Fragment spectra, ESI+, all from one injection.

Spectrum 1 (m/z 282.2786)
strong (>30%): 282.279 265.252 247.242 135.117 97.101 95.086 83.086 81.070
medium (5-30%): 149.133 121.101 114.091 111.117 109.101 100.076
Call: Neutral losses: NH3 to 265.252, H2O + NH3 to 247.242. Fragment formulas: 247.242 C18H31+, 97.101 C7H13+, 95.086 C7H11+, 83.086 C6H11+. Tentatively the lipid FA 18:1 amide (C18H35NO, [M+H]+). Retention time: 14.3 min.

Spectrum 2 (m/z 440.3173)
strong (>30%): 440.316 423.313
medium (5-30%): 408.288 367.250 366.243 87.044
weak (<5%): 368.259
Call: Main product ions: 408.288 C27H38NO2+, 368.259 C24H34NO2+, 366.243 C24H32NO2+, 87.044 C4H7O2+. Ion C28H42NO3+, likely [M+H]+ of C28H41NO3; structure open. Retention time: 14.1 min.

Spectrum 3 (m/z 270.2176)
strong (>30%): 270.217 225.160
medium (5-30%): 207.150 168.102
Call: Neutral losses: C2H7N to 225.160. Ion C14H28N3O2+, likely [M+H]+ of C14H27N3O2; structure open. Retention time: 14.2 min.

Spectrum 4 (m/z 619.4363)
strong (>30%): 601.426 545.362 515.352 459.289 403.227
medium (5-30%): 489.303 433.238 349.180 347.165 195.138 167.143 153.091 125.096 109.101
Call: Neutral losses: H2O to 601.426. Ion formula probably C40H59O5+. Retention time: 14.6 min.

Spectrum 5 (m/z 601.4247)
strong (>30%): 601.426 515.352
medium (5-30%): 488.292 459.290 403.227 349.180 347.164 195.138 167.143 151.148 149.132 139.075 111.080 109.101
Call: Ion formula probably C40H57O4+. Retention time: 14.6 min.

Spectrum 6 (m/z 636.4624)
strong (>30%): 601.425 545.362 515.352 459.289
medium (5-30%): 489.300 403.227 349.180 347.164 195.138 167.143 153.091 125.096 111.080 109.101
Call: Neutral losses: H2O + NH3 to 601.425. Ion C40H62NO5+, likely [M+NH4]+ of C40H58O5; structure open. Much of the strong signal is not assigned to this ion. Retention time: 14.6 min.

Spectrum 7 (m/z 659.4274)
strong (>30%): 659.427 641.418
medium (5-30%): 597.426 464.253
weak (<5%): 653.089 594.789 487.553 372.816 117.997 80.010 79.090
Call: Neutral losses: H2O to 641.418. Ion formula probably C40H60NaO6+. A better scan would help confirm this. Retention time: 14.5 min.

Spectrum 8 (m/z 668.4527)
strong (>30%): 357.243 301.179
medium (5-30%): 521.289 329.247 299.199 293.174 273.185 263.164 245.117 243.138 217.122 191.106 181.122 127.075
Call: Tentative formulas, best first: C40H62NO7+ (96% of fragment height). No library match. Retention time: 14.4 min.

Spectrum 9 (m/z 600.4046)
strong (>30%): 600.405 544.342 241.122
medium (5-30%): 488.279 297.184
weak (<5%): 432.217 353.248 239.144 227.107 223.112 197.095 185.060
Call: Neutral losses: C4H8 to 544.342. Tentative formulas, best first: C39H54NO4+ (90% of fragment height). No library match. Retention time: 14.2 min.

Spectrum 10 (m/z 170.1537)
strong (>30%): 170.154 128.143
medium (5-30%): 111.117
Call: Neutral losses: C2H2O to 128.143. Ion C10H20NO+, likely [M+H]+ of C10H19NO; structure open. Retention time: 14.2 min.
Candidates for C10H19NO [M+H]+, with the chance of each: 1-(azonan-1-yl)ethanone, CC(=O)N1CCCCCCCC1 26% | other 74%

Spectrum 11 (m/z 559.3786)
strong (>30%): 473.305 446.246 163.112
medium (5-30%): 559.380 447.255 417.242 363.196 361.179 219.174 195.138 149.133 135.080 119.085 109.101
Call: Peaks explained: 473.305 C32H41O3+, 417.242 C28H33O3+, 361.179 C24H25O3+, 163.112 C11H15O+. Ion formula probably C37H51O4+. Retention time: 14.1 min.

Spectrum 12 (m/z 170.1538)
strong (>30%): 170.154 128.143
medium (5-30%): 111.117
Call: Neutral losses: C2H2O to 128.143. Fragments: 128.143 C8H18N+, 111.117 C8H15+. Ion C10H20NO+, likely [M+H]+ of C10H19NO; structure open. Retention time: 14.4 min.

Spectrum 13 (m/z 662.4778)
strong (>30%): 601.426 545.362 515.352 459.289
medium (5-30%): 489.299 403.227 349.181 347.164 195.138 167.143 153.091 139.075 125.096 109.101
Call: Ion formula probably C42H64NO5+. Retention time: 14.6 min.

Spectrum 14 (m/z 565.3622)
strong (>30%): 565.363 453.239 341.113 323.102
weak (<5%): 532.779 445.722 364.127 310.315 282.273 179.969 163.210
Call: Tentative formulas, best first: C34H49N2O5+ (63% of fragment height). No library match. Retention time: 14.5 min.

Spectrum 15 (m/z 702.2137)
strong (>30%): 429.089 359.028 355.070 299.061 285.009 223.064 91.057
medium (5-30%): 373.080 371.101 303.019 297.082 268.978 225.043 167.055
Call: Reads as siloxane background ion. Retention time: 14.2 min.
